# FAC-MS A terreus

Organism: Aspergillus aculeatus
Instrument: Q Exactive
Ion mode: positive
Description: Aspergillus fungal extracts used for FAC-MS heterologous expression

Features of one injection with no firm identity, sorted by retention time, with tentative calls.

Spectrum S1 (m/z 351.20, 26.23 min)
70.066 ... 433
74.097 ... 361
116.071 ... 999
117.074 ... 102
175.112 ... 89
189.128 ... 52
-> By mass alone: 116.071 C5H10NO2+, 74.097 C4H12N+, 70.066 C4H8N+. Often a marker: 70.066 (proline immonium); isomers are possible.

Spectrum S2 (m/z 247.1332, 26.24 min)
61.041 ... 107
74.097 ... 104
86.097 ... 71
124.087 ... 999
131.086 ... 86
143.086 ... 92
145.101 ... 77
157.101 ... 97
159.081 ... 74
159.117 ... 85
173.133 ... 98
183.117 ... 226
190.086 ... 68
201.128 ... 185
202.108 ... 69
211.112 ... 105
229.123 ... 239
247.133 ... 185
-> By mass alone: 159.117 C12H15+, 157.101 C12H13+, 145.101 C11H13+, 143.086 C11H11+, 131.086 C10H11+, 124.087 C6H10N3+, 86.097 C5H12N+, 74.097 C4H12N+.

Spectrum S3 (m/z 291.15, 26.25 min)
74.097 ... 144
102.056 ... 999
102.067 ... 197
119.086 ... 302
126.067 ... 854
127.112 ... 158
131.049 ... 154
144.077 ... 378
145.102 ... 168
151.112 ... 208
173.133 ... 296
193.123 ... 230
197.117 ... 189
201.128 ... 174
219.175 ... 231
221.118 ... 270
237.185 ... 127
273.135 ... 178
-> By mass alone: 145.102 C11H13+, 144.077 C5H10N3O2+, 126.067 C5H8N3O+, 119.086 C9H11+, 102.067 C3H8N3O+, 102.056 C4H8NO2+, 74.097 C4H12N+.

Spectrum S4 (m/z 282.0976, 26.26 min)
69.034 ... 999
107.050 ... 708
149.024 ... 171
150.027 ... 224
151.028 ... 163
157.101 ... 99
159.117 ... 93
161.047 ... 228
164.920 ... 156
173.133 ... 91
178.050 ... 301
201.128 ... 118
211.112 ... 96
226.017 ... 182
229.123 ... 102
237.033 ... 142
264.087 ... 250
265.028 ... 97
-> By mass alone: 107.050 C7H7O+, 69.034 C4H5O+.

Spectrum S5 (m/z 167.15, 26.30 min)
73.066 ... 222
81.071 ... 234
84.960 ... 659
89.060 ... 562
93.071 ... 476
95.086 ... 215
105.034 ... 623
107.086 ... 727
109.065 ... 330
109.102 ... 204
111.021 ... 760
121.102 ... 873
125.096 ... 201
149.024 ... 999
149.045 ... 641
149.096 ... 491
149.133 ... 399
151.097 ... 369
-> Not annotated.

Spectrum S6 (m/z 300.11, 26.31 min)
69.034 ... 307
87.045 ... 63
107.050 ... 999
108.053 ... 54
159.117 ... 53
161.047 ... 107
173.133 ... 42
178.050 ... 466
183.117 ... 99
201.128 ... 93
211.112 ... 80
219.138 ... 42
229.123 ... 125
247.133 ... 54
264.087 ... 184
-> By mass alone: 107.050 C7H7O+, 87.045 C4H7O2+, 69.034 C4H5O+.

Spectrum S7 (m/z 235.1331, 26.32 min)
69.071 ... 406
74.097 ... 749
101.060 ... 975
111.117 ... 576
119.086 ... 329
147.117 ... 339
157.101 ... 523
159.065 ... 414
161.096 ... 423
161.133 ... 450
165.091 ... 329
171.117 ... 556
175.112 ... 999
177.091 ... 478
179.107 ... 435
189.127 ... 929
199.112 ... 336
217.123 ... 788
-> By mass alone: 171.117 C13H15+, 161.133 C12H17+, 157.101 C12H13+, 147.117 C11H15+, 119.086 C9H11+, 111.117 C8H15+, 101.060 C5H9O2+, 74.097 C4H12N+, 69.071 C5H9+.

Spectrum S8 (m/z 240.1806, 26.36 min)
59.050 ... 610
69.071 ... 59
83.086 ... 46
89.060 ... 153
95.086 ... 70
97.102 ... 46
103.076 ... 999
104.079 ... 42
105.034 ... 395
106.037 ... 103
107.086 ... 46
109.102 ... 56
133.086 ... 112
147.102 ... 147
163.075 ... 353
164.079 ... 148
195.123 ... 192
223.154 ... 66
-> By mass alone: 95.086 C7H11+, 69.071 C5H9+.

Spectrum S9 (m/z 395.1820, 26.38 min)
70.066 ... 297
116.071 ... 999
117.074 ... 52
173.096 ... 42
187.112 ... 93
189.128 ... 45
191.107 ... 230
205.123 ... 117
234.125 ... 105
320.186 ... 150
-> By mass alone: 116.071 C5H10NO2+, 70.066 C4H8N+. Often a marker: 70.066 (proline immonium); isomers are possible.

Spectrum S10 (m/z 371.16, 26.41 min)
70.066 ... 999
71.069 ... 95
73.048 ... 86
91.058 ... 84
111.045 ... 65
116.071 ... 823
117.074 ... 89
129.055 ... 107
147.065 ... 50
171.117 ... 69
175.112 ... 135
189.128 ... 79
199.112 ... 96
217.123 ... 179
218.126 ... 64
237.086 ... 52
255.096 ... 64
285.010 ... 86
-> By mass alone: 171.117 C13H15+, 116.071 C5H10NO2+, 111.045 C6H7O2+, 70.066 C4H8N+. Often a marker: 70.066 (proline immonium); isomers are possible.

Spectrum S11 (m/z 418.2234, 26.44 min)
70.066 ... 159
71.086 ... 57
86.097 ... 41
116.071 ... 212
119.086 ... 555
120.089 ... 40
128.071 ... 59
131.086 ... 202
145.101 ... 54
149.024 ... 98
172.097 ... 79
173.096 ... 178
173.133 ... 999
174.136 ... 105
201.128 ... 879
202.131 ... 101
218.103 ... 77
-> By mass alone: 145.101 C11H13+, 131.086 C10H11+, 119.086 C9H11+, 116.071 C5H10NO2+, 71.086 C5H11+, 70.066 C4H8N+. Often a marker: 70.066 (proline immonium); isomers are possible.

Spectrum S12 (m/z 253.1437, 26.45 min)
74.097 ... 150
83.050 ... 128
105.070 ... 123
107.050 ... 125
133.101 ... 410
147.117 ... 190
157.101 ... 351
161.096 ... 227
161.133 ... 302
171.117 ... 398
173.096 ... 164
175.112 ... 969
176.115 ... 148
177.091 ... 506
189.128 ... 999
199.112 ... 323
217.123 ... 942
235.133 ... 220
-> By mass alone: 161.133 C12H17+, 147.117 C11H15+, 133.101 C10H13+, 107.050 C7H7O+, 105.070 C8H9+, 83.050 C5H7O+, 74.097 C4H12N+.

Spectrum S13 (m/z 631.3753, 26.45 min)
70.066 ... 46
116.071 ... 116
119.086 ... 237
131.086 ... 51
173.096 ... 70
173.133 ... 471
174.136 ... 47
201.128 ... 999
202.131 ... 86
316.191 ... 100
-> By mass alone: 131.086 C10H11+, 119.086 C9H11+, 116.071 C5H10NO2+.

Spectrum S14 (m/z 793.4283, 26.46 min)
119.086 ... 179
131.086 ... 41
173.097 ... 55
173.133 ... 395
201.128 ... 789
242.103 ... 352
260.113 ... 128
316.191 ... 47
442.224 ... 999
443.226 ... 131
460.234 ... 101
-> By mass alone: 119.086 C9H11+.

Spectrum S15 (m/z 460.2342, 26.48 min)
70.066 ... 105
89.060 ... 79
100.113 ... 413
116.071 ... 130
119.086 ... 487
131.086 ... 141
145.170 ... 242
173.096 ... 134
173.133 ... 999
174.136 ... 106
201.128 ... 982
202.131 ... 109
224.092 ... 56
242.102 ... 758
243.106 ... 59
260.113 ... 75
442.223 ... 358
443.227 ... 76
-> By mass alone: 145.170 C8H21N2+, 131.086 C10H11+, 119.086 C9H11+, 116.071 C5H10NO2+, 100.113 C6H14N+, 89.060 C4H9O2+, 70.066 C4H8N+.
